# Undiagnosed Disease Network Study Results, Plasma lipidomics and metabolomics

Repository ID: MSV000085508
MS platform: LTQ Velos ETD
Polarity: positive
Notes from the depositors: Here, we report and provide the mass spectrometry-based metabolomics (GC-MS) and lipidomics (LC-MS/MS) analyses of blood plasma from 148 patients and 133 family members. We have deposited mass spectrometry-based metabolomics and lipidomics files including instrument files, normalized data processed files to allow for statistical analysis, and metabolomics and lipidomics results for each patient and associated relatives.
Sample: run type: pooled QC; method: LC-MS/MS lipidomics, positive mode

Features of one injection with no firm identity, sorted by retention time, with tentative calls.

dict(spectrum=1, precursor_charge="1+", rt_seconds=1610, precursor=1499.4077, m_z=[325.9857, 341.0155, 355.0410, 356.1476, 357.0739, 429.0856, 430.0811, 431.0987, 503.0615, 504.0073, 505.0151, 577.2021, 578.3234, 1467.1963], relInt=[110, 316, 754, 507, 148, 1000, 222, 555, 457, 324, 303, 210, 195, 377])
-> Likely siloxane background ion. This scan alone may not settle the call. Confidence 0.93.

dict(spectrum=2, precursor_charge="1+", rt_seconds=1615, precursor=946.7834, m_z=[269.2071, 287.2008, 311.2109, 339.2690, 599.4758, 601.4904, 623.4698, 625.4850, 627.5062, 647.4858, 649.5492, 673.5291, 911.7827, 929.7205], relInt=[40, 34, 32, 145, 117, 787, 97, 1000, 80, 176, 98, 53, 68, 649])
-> Best ion formula, uncertain: C61H104NO6+.

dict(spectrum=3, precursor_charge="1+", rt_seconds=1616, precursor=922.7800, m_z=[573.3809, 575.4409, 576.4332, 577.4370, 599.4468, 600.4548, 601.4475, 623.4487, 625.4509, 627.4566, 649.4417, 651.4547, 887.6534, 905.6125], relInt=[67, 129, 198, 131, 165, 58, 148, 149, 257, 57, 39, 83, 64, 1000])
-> Best ion formula, uncertain: C59H104NO6+. This scan alone may not settle the call. Much of the strong signal is not assigned to this ion.

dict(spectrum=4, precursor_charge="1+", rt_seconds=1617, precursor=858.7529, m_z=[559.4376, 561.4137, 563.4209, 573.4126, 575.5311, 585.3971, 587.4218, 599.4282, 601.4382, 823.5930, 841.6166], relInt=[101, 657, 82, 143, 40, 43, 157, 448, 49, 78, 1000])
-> Ion formula C54H100NO6+; adduct and structure open. This scan alone may not settle the call. Much of the strong signal is not assigned to this ion.

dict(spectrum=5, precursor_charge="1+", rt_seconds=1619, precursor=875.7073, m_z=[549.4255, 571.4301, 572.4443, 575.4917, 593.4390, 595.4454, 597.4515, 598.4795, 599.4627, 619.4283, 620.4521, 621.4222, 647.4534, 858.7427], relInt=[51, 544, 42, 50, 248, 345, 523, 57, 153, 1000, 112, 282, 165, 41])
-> Ion formula C55H96NaO6+; adduct and structure open. This scan alone may not settle the call.

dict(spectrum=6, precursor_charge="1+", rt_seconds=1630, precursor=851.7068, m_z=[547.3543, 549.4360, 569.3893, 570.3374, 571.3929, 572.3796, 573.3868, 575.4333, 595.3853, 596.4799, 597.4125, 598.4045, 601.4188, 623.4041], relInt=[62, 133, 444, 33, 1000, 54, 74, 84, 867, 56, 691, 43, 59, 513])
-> Ion formula C53H96NaO6+; adduct and structure open. This scan alone may not settle the call.

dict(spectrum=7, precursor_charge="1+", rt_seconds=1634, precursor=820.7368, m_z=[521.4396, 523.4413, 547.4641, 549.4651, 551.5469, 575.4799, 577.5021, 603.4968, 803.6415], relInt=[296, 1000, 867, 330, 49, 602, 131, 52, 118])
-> Ion formula C51H98NO6+; adduct and structure open. This scan alone may not settle the call. Much of the strong signal is not assigned to this ion.

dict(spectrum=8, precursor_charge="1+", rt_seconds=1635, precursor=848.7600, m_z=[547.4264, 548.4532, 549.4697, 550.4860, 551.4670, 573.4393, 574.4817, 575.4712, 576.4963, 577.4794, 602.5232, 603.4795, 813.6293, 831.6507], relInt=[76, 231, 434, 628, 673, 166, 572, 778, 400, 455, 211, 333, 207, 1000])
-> Best ion formula, uncertain: C53H100NO6+. What was isolated is the M+2 isotope of that ion.

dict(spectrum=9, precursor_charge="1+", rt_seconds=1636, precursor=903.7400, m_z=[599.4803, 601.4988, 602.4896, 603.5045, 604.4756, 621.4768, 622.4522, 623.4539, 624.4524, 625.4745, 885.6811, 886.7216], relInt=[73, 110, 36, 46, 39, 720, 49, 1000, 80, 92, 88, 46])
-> Ion formula C57H100NaO6+; adduct and structure open. This scan alone may not settle the call. Much of the strong signal is not assigned to this ion.

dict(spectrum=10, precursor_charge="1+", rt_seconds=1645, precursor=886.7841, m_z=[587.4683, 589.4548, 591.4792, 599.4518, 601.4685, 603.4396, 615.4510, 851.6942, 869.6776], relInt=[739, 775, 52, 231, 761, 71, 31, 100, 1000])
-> Best ion formula, uncertain: C56H104NO6+. Much of the strong signal is not assigned to this ion.

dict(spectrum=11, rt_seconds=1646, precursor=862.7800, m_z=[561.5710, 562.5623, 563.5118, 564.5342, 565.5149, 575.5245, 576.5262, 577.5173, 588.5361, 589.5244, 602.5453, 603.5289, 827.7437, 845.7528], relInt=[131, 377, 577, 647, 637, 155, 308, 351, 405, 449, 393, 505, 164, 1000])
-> Precursor loses NH3 to 845.7528, H2O + NH3 to 827.7437. Best ion formula, uncertain: C54H104NO6+. This scan alone may not settle the call.

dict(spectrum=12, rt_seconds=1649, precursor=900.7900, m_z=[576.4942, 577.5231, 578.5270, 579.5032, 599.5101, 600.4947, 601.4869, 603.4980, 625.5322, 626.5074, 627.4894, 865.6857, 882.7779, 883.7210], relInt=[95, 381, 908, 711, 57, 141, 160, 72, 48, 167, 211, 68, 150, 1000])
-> Ion formula C57H104NO6+; adduct and structure open. What was isolated is the M+2 isotope of that ion.

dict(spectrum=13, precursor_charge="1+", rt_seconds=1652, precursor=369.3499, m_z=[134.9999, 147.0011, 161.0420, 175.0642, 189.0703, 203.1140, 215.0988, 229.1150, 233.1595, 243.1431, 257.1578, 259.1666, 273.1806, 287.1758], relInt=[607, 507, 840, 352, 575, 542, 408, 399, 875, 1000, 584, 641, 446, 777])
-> Ion formula C27H45+; adduct and structure open. This scan alone may not settle the call. Much of the strong signal is not assigned to this ion.

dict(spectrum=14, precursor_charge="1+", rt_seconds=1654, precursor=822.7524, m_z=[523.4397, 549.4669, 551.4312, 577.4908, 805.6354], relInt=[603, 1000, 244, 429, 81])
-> Best ion formula, uncertain: C51H100NO6+. Much of the strong signal is not assigned to this ion.

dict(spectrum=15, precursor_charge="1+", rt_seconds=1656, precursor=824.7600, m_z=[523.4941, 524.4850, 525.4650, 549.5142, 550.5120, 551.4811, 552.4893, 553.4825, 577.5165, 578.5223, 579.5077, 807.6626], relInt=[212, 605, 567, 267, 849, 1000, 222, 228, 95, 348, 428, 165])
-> Best ion formula, uncertain: C51H100NO6+. What was isolated is the M+2 isotope of that ion.

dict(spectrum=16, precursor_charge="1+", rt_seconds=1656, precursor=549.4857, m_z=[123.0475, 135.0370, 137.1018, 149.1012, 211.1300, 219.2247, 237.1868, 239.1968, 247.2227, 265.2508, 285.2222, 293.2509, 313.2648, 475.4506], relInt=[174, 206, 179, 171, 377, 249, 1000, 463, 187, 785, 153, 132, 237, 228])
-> Ion formula C35H65O4+; adduct and structure open. This scan alone may not settle the call.

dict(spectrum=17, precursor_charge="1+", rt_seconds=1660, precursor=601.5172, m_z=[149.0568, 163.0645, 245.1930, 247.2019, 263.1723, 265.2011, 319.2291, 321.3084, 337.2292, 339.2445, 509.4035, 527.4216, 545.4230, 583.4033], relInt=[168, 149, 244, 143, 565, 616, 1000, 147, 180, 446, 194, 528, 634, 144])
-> Best ion formula, uncertain: C39H69O4+. This scan alone may not settle the call. Much of the strong signal is not assigned to this ion.

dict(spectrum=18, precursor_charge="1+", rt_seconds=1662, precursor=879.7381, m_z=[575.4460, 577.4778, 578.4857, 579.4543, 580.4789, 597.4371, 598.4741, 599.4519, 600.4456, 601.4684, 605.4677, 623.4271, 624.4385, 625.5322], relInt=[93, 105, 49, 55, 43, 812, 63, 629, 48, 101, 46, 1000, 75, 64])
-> Ion formula C55H100NaO6+; adduct and structure open. Another ion of the same compound would help confirm this. Much of the strong signal is not assigned to this ion.

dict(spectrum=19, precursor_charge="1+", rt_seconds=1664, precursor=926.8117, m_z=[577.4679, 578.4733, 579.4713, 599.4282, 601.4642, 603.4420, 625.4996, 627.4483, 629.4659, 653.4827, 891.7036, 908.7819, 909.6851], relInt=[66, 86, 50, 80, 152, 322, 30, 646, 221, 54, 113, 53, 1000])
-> Best ion formula, uncertain: C59H108NO6+. This scan alone may not settle the call. Much of the strong signal is not assigned to this ion.

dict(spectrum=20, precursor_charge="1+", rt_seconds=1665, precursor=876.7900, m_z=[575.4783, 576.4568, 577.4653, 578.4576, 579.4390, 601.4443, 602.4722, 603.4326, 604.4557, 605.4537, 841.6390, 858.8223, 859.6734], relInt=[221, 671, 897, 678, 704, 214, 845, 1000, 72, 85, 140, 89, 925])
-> Best ion formula, uncertain: C55H104NO6+. What was isolated is the M+2 isotope of that ion.

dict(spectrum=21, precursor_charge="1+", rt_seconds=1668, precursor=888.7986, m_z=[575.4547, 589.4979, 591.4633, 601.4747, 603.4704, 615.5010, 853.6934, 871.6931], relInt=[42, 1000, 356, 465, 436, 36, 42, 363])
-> Best ion formula, uncertain: C56H106NO6+. Much of the strong signal is not assigned to this ion.

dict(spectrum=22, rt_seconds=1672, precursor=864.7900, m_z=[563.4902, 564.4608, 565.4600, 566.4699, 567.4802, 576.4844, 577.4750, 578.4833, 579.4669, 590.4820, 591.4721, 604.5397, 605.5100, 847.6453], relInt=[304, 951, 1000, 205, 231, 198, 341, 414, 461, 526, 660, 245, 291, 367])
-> Ion formula C54H104NO6+; adduct and structure open. What was isolated is the M+2 isotope of that ion.

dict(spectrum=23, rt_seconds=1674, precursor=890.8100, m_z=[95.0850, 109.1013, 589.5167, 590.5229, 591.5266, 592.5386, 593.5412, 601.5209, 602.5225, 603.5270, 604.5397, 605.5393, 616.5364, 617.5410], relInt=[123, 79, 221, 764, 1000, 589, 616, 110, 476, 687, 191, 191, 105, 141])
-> Best ion formula, uncertain: C56H106NO6+. What was isolated is the M+2 isotope of that ion.

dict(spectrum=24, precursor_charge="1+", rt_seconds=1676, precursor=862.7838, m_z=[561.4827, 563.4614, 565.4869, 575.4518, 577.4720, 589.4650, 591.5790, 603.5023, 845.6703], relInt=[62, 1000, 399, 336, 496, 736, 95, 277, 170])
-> Best ion formula, uncertain: C54H104NO6+.

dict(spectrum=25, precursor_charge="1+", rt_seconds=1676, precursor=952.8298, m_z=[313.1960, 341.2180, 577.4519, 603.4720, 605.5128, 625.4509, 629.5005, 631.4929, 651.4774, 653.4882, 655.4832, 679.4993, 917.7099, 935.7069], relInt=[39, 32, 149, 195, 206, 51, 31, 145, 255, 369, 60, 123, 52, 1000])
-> Best ion formula, uncertain: C61H110NO6+. Much of the strong signal is not assigned to this ion.

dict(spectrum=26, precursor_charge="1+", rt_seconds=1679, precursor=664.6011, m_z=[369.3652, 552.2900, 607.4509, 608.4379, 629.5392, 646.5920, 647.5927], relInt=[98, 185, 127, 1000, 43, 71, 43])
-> Best ion formula, uncertain: C45H78NO2+. This scan alone may not settle the call. Much of the strong signal is not assigned to this ion.

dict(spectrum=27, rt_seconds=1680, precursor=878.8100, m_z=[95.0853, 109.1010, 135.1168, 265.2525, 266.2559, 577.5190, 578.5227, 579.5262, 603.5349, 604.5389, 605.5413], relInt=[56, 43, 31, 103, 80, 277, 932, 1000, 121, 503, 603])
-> Best ion formula, uncertain: C55H106NO6+. What was isolated is the M+2 isotope of that ion.

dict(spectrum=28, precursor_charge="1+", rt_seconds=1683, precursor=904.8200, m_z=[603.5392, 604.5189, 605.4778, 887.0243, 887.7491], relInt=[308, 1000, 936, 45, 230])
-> Best ion formula, uncertain: C57H108NO6+. What was isolated is the M+2 isotope of that ion.

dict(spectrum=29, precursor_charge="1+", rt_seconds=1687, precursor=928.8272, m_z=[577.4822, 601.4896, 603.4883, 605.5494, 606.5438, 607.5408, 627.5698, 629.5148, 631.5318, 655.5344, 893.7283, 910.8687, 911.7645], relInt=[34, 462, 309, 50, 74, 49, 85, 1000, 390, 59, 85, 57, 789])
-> Ion formula C59H110NO6+; adduct and structure open. This scan alone may not settle the call.
